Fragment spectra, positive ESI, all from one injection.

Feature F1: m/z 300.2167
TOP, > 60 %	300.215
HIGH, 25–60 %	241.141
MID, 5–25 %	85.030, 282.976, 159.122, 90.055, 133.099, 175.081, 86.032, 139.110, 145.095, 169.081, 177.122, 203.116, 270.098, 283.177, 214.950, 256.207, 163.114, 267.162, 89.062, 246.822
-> Ion formula probably C16H30NO4+. This scan alone may not settle the call. Much of the strong signal is not assigned to this ion. Retention 3.9 min.

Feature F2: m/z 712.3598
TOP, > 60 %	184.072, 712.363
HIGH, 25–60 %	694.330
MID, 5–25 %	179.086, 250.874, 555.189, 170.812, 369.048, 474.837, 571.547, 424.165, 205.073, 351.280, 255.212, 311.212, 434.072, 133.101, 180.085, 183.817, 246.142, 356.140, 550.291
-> Small ions: 133.101 C10H13+. Retention 3.9 min.

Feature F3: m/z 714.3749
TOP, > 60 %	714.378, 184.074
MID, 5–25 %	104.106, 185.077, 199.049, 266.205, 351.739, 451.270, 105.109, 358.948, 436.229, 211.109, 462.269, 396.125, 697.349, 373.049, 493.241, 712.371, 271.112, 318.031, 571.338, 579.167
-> Ranked ion formulas (unconfirmed): C41H52N3O8+, score 0.16. Mass differences fit NH3 to 697.349. Small ions: 104.106 C5H14NO+. Retention 4.0 min.

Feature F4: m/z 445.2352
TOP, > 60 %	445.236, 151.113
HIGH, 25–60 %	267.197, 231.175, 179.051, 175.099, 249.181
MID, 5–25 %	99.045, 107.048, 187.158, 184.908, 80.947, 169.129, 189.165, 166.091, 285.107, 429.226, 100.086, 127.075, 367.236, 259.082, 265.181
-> C21H37N2O6S+; most likely C21H36N2O6S as [M+H]+. No structure assigned. This scan alone may not settle the call. Retention 4.0 min.
Fragment ions: 99.045 C5H7O2+; 107.048 C7H7O+; 127.075 C7H11O2+; 166.091 C6H16NO2S+; 179.051 C10H11OS+; 189.165 C14H21+; 231.175 C16H23O+; 249.181 C11H25N2O4+; 267.197 C16H27O3+; 285.107 C12H17N2O6+; 445.236 precursor

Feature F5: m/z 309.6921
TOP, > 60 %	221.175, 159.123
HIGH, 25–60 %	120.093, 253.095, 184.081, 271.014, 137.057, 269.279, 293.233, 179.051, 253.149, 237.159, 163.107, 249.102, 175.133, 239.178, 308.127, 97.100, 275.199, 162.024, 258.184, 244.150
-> Small ions: 97.100 C7H13+. Retention 4.0 min.

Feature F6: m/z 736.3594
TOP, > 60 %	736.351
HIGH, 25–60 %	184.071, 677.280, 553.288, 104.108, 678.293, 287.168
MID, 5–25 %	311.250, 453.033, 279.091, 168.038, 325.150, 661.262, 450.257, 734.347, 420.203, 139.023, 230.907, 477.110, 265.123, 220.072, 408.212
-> Mass differences fit C3H9N to 677.280. Small ions: 104.108 C5H14NO+. Retention 4.0 min.

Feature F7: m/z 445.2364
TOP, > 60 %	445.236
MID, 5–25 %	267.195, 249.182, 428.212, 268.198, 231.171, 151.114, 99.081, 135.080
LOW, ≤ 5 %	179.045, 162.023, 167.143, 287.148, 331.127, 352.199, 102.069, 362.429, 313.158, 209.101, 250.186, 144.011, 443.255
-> C21H37N2O6S+; most likely C21H36N2O6S as [M+H]+. No structure assigned. This scan alone may not settle the call. Retention 4.0 min.
Fragment ions: 99.081 C6H11O+; 135.080 C9H11O+; 144.011 C5H6NO2S+; 162.023 C5H8NO3S+; 167.143 C11H19O+; 179.045 C8H7N2O3+; 231.171 C11H23N2O3+; 249.182 C11H25N2O4+; 267.195 C16H27O3+; 313.158 C15H25N2O3S+; 428.212 C21H34NO6S+; 445.236 precursor

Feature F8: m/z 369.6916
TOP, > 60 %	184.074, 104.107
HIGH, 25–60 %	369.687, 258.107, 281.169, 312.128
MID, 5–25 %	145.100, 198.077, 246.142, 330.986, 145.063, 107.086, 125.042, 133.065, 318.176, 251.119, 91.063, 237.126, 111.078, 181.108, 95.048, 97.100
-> Small ions: 107.086 C8H11+, 104.107 C5H14NO+, 97.100 C7H13+. Retention 4.0 min.

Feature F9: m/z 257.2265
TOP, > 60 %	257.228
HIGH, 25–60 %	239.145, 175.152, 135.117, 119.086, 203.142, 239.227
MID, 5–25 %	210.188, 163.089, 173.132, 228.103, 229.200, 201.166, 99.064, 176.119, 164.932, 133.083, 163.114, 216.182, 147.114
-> Ion formula probably C19H29+. This scan alone may not settle the call. Much of the strong signal is not assigned to this ion. Retention 4.0 min.

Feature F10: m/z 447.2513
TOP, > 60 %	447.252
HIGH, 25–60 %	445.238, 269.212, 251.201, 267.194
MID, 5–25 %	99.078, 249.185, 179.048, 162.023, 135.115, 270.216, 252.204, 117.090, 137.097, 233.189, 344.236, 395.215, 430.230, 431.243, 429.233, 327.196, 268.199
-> C21H39N2O6S+; most likely C21H38N2O6S as [M+H]+. No structure assigned. This scan alone may not settle the call. Retention 4.1 min.
Fragment ions: 117.090 C6H13O2+; 135.115 C10H15+; 137.097 C9H13O+; 162.023 C5H8NO3S+; 233.189 C16H25O+; 249.185 C16H25O2+; 251.201 C16H27O2+; 267.194 C16H27O3+; 269.212 C16H29O3+; 447.252 precursor

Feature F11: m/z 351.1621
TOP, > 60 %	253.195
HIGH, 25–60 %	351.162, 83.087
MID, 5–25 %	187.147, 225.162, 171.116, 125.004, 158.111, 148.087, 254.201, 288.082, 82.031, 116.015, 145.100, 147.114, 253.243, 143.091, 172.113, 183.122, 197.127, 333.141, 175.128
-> Ion formula probably C19H27O4S+. Retention 4.1 min.

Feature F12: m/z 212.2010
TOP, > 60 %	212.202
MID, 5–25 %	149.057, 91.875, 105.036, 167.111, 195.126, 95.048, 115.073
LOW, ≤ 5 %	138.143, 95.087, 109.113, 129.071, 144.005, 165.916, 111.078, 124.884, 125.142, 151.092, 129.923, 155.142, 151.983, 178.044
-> Ion formula probably C13H26NO+. This scan alone may not settle the call. Retention 4.1 min.

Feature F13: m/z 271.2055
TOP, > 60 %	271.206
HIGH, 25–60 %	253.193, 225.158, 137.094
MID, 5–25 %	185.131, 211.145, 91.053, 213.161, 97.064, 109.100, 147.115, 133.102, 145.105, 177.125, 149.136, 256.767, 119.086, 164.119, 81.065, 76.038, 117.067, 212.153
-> The ion is C19H27O+. Retention 4.1 min.

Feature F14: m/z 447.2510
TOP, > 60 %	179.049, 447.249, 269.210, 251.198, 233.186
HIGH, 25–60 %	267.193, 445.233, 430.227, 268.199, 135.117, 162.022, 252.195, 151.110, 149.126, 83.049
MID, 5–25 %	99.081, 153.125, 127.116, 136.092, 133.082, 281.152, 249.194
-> C21H39N2O6S+; most likely C21H38N2O6S as [M+H]+. No structure assigned. Likely class: Carboxylic acids and derivatives. This scan alone may not settle the call. Retention 4.1 min.
Fragment ions: 83.049 C5H7O+; 99.081 C6H11O+; 135.117 C10H15+; 151.110 C10H15O+; 162.022 C5H8NO3S+; 233.186 C11H25N2O3+; 252.195 C15H26NO2+; 267.193 C11H27N2O5+; 269.210 C16H29O3+; 430.227 C21H36NO6S+; 447.249 precursor

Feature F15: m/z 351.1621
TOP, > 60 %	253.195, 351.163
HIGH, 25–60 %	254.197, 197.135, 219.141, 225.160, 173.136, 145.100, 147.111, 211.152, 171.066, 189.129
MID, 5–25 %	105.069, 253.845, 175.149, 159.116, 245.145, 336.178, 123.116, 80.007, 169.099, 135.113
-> Ion formula probably C19H27O4S+. Retention 4.1 min.

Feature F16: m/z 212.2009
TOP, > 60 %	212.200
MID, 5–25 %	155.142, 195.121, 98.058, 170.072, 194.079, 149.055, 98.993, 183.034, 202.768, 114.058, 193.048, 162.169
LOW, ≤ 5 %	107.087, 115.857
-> Ion formula probably C13H26NO+. This scan alone may not settle the call. Retention 4.1 min.

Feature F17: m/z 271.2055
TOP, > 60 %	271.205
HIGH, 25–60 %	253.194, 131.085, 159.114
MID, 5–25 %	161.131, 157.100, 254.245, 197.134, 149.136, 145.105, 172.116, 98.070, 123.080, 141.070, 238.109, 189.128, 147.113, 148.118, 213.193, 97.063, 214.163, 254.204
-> The ion is C19H27O+. Much of the strong signal is not assigned to this ion. Retention 4.1 min.

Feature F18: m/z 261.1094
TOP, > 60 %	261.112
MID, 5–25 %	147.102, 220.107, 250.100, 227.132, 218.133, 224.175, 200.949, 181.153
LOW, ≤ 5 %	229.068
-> Ion formula probably C13H18NaO4+. This scan alone may not settle the call. Retention 4.1 min.

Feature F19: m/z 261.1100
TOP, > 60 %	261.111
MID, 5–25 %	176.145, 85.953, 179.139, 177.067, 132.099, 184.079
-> Ion formula probably C13H18NaO4+. This scan alone may not settle the call. Retention 4.2 min.

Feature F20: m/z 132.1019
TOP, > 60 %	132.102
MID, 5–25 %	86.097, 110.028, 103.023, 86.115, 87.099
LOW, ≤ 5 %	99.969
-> C6H14NO2+; most likely C6H13NO2 as [M+H]+. No structure assigned. Retention 4.2 min.

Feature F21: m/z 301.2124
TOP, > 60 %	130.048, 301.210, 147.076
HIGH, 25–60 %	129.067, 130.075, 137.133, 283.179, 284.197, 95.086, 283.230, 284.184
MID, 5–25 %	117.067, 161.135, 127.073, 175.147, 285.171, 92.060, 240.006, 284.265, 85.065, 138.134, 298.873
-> [M+H]+ of C15H28N2O4; probably Gln-C10:0, CCCCCCCCCC(=O)NC(CCC(N)=O)C(=O)O or a near isomer. Retention 4.2 min.
Candidates for C15H28N2O4 [M+H]+, with the chance of each: Gln-C10:0, CCCCCCCCCC(=O)NC(CCC(N)=O)C(=O)O: 0.31; not listed: 0.69
Fragment ions: 85.065 C5H9O+; 95.086 C7H11+; 117.067 C4H9N2O2+; 130.048 C5H8NO3+; 137.133 C10H17+; 147.076 C5H11N2O3+; 175.147 C13H19+; 284.184 C15H26NO4+; 301.210 precursor

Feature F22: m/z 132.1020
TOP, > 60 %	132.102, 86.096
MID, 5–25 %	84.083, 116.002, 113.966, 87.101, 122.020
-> [M+H]+ of C6H13NO2; a weak lead is Leucine, CC(C)CC(N)C(=O)O or something close to it. Likely class: Carboxylic acids and derivatives. This scan alone may not settle the call. Retention 4.2 min.
Candidates for C6H13NO2 [M+H]+, with the chance of each: Leucine, CC(C)CC(N)C(=O)O: 0.57; Isoleucine, CCC(C)C(N)C(=O)O: 0.06; not listed: 0.37
Fragment ions: 86.096 C5H12N+; 132.102 precursor

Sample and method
Organism or sample type: Homo sapiens
MS platform: maXis
Material: skin swab, Armpit
Time: week 4
Method: C18 positive ESI, maXis Q-TOF
Clinical group: healthy
Treatment: common beauty products applied
Title: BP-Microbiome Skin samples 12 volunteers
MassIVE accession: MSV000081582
